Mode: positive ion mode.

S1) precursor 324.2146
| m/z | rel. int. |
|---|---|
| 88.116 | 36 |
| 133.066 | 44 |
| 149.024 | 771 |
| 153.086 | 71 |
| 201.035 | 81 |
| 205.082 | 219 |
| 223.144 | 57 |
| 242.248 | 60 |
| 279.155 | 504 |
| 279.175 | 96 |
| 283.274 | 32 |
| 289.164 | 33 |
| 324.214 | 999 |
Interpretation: Tentative composition C18H30NO4+. This scan alone may not settle the call. RT = 3.0 min

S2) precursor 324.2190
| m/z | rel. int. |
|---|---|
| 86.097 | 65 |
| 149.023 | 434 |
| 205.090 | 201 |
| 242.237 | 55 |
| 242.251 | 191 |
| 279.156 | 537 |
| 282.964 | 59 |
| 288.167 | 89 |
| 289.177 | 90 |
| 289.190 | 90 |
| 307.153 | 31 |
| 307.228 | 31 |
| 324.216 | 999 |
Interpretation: Tentative composition C18H30NO4+. The call may need more than this one scan. RT = 3.7 min

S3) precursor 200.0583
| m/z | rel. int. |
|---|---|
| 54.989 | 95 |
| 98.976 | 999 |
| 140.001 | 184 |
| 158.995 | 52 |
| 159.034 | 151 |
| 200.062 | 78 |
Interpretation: Likely calcium adduct ion: CaC7H14NO3+. (p = 0.58). RT = 5.0 min

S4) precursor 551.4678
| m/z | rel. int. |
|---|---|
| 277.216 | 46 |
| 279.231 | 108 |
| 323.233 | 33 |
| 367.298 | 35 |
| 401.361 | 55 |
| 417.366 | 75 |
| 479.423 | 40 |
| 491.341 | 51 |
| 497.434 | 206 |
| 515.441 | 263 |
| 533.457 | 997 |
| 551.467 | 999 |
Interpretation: Tentative composition C34H63O5+. (p = 0.69). RT = 3.1 min.
Possible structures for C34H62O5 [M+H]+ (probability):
CCC(C)CC(C)CC(C)C(=O)C=C(O)C(C)CC(C)CC=CC(C)C(O)C(C)C(O)CC1CCC(C)(C)O1: 0.10
CCCCCCCCCCCC(O)C1CCC(C(O)CCCCCCCCCCCCC2=CC(C)OC2=O)O1 (in silico): 0.03
not listed: 0.87
Peak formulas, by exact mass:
551.467 C34H63O5+ precursor
533.457 C34H61O4+ (H2O lost)
497.434 C34H57O2+ (3 H2O lost)
479.423 C34H55O+ (H8O4 lost)
401.361 C24H49O4+ (C10H14O lost)
279.231 C18H31O2+
277.216 C18H29O2+

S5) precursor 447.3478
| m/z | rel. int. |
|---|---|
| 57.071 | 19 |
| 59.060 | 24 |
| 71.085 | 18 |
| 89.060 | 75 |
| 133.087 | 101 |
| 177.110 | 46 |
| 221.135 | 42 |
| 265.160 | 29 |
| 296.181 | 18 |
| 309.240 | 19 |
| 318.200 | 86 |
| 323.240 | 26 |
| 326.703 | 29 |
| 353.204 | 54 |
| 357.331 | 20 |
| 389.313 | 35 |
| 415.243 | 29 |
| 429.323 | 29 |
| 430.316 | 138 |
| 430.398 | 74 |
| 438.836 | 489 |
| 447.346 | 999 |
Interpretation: Low-mass fragments fit 133.087 C6H13O3+, 89.060 C4H9O2+. No formula scored well. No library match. RT = 3.0 min

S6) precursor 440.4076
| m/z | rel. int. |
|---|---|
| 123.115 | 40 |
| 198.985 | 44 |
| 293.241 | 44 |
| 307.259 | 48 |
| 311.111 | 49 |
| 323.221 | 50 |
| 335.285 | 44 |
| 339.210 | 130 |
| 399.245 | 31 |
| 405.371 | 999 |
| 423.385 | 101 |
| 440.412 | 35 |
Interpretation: Tentative composition C27H54NO3+. (p = 0.66). RT = 3.1 min.
Peak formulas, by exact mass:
440.412 C27H54NO3+ precursor
423.385 C27H51O3+ (NH3 lost)
405.371 C27H49O2+ (H2O + NH3 lost)

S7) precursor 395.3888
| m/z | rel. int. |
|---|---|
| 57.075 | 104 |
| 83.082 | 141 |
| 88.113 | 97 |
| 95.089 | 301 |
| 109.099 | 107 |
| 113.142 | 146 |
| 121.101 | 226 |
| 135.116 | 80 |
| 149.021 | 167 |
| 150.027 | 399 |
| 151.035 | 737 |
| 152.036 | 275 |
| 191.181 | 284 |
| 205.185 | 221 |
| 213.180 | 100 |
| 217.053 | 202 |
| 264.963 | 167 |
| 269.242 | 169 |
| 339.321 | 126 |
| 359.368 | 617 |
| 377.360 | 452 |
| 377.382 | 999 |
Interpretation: Mass differences fit 2 H2O to 359.368. Low-mass fragments fit 121.101 C9H13+, 88.113 C5H14N+. No formula scored well. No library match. RT = 3.7 min

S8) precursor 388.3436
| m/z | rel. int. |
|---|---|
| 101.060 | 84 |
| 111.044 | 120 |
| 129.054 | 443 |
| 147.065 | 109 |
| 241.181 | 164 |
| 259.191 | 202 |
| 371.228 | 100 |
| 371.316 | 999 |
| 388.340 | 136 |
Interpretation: [M+NH4]+ of C22H42O4, probably Di(2-ethylhexyl) adipate, CCCCC(CC)COC(=O)CCCCC(=O)OCC(CC)CCCC. Class: Fatty Acyls. (p = 0.85). RT = 3.5 min.
Possible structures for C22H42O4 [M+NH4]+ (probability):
Di(2-ethylhexyl) adipate, CCCCC(CC)COC(=O)CCCCC(=O)OCC(CC)CCCC: 0.85
Dioctyl adipate, CCCCCCCCOC(=O)CCCCC(=O)OCCCCCCCC: 0.07
not listed: 0.08
Peak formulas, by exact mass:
388.340 C22H46NO4+ precursor
371.316 C22H43O4+ (NH3 lost)
259.191 C14H27O4+ (C8H19N lost)
147.065 C6H11O4+
129.054 C6H9O3+
111.044 C6H7O2+
101.060 C5H9O2+

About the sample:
Run type: pooled QC
Method: reversed-phase LC-MS positive mode QTOF
Study: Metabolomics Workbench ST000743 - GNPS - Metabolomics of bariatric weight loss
Tags: Metabolomics Workbench, ST000743, MS analysis
MassIVE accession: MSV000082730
